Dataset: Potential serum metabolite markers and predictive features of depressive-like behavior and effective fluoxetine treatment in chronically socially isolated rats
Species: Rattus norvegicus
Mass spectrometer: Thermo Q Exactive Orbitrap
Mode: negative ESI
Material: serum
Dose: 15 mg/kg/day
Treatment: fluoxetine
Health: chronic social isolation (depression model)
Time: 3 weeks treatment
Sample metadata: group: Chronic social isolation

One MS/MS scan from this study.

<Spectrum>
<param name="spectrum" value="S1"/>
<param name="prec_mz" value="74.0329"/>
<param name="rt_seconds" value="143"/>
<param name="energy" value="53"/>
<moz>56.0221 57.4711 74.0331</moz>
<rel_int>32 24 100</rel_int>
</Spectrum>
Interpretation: Ion formula probably C3H5O2-. The selected precursor is its M+1 isotope peak.
